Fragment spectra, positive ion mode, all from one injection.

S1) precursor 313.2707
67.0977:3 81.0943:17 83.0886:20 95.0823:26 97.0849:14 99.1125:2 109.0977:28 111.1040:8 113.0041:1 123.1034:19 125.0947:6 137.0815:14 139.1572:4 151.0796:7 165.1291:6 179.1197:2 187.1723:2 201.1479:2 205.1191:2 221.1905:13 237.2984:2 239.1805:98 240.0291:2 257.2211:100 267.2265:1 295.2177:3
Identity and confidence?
Composition C19H37O3+; not identified further. A better scan would help confirm this. Some main peaks are unassigned, so the spectrum may be mixed. Eluted at 3216 s.

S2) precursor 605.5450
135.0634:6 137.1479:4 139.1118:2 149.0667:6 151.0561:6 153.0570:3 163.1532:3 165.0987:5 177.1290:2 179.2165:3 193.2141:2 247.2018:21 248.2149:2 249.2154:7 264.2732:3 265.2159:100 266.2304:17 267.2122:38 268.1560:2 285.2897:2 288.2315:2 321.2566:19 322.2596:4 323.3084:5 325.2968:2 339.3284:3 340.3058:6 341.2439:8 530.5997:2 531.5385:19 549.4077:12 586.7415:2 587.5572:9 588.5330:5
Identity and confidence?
Composition C39H73O4+; not identified further. A better scan would help confirm this. Eluted at 3218 s.

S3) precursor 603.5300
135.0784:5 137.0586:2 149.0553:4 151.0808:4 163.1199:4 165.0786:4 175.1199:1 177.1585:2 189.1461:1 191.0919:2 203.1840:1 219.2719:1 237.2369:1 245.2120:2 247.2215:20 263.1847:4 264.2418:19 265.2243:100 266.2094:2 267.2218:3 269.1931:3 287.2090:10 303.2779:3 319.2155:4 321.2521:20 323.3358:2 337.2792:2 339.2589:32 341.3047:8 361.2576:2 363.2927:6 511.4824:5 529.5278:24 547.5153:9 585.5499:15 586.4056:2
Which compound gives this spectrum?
Ion formula probably C39H71O4+. A better scan would help confirm this. Eluted at 3219 s.

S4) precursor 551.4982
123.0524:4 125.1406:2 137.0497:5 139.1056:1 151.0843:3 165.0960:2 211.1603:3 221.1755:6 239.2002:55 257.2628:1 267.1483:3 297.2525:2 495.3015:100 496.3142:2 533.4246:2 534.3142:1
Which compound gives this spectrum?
Composition C35H67O4+; not identified further. A better scan would help confirm this. Eluted at 3220 s.

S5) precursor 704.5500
184.0199:21 185.0050:3 313.2785:20 341.2981:4 364.2505:20 365.2419:4 366.2719:2 392.2889:100[C20H43NO4P+] 392.9696:5 563.5674:3 686.5966:19
Identity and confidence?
[M+H]+ of PE O-34:1, C39H78NO7P. A better scan would help confirm this. (p = 0.93). Eluted at 3225 s.

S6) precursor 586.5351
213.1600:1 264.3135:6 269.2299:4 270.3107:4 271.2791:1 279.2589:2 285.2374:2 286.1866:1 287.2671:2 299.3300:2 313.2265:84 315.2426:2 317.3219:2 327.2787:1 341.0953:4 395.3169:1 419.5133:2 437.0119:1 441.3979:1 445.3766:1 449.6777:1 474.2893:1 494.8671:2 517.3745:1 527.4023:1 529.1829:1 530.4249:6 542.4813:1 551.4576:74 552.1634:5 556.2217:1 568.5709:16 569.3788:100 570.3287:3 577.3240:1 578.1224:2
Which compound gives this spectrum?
Ion formula probably C35H72NO5+. A better scan would help confirm this. Some main peaks are unassigned, so the spectrum may be mixed. Eluted at 3226 s.

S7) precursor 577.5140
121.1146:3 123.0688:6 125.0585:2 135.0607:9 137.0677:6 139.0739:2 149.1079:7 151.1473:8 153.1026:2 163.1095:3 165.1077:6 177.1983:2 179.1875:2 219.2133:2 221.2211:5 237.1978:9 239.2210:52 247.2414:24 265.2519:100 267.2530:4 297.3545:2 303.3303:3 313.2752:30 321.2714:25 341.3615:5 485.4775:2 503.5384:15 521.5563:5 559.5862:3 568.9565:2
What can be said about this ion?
Ion formula probably C37H69O4+. Eluted at 3231 s.

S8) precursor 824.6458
184.0058:100 538.5045:2 625.5632:2 639.6523:2 641.6353:1 683.6426:15[C43H88O3P+] 764.6315:3 765.6049:3
Identity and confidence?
Ion formula probably C48H91NO7P+. Likely class: Glycerophospholipids. A better scan would help confirm this. (p = 0.90). Eluted at 3235 s.

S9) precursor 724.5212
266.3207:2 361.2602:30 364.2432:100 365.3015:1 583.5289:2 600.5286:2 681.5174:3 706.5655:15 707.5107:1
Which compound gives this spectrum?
Ion formula probably C41H75NO7P+. A better scan would help confirm this. Eluted at 3242 s.

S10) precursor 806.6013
184.0123:6 322.3185:2 361.2402:2 387.2880:37[C25H39O3+] 392.2840:4 415.3187:2 420.3196:100[C22H47NO4P+] 421.3751:2 446.3500:13 510.3134:2 607.6104:1 665.6083:9 747.5880:1 788.6422:15
Which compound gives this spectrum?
Ion formula probably C47H85NO7P+. Likely class: Glycerophospholipids. A better scan would help confirm this. (p = 0.84). Eluted at 3244 s.

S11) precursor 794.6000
183.9859:100 185.0380:2 264.1942:12[C16H26NO2+] 265.1886:7 266.2238:1 378.2399:2 389.2163:4 392.2587:1 406.2477:15 434.3980:2 508.4291:1 523.5508:1 526.3269:3 601.7026:1 609.5226:1 611.5363:1 612.6196:4 613.6124:25[C42H79NO+•] 614.6287:15 615.6454:4 616.7083:2 630.6673:2 631.6359:8[C43H83O2+] 632.6349:4 639.5751:4 651.5148:1 652.6808:3 653.5583:87[C40H78O4P+] 654.5135:1 735.5104:30 751.5137:1 776.6203:4
What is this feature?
Ion formula probably C46H85NO7P+. (p = 0.56). Eluted at 3247 s.

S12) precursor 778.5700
184.0206:5 185.0066:2 186.0110:2 294.3496:2 361.2502:1 386.3030:1 387.2867:41[C25H39O3+] 389.3093:3 390.2750:6 392.3007:100 393.3168:4 394.3022:2 418.3246:5 420.3120:3 510.3461:1 593.6088:1 637.5834:14 653.6671:2 654.6791:1 735.5610:4[C44H80O6P+ loss of HNCO] 760.5814:17
Best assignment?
Ion formula probably C45H81NO7P+. (p = 0.64). Eluted at 3248 s.

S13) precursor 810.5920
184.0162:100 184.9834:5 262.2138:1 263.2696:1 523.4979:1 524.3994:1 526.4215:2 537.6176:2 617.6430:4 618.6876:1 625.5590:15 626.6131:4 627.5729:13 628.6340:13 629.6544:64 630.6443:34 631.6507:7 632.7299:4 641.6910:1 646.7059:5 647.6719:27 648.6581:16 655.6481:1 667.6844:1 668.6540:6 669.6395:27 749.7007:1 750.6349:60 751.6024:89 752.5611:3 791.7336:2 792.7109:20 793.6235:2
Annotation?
Ion formula probably C46H85NO8P+. A better scan would help confirm this. Eluted at 3258 s.

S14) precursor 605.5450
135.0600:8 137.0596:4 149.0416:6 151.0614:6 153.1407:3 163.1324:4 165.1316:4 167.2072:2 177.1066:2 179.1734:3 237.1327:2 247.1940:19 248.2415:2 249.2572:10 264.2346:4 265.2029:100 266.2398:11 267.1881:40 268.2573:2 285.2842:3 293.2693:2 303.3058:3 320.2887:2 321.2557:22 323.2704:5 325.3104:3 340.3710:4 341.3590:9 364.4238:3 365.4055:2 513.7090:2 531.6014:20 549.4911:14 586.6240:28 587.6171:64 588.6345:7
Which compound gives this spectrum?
Composition C39H73O4+; not identified further. A better scan would help confirm this. Eluted at 3278 s.

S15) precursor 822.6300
183.9995:100[C3H7NO6P+] 184.9498:6 264.2451:2 460.3923:2 461.3475:5 462.4062:3 510.4922:2 523.5014:2 537.6055:1 549.6155:5 551.5909:6 554.4554:4 577.6265:2 609.6069:1 630.6260:2 637.5634:8 639.5240:4 642.6496:42[C44H84NO+] 643.3068:3 644.6517:5 660.6623:18[C44H86NO2+] 667.6724:2 681.6378:87 682.7073:4 699.6883:1 735.3671:1 762.6122:4[C46H85NO5P+ loss of C2H4O2] 763.6108:47 764.6500:6 779.5875:29[C46H84O7P+ loss of C2H5N] 780.6178:7[C46H87NO6P+ loss of C2H2O] 803.6960:1 804.6274:6 805.7271:2
What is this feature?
Ion formula probably C48H89NO7P+. Eluted at 3284 s.

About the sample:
Sample origin: Homo sapiens
MS platform: LTQ Orbitrap Velos
Preparation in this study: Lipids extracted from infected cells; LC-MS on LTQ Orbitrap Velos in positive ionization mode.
Time: 24 h post-infection
Treatment: icSARS-CoV infection
Material: cells
Dose: MOI 5
Method: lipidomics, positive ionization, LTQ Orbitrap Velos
Strain: 2B4
Project: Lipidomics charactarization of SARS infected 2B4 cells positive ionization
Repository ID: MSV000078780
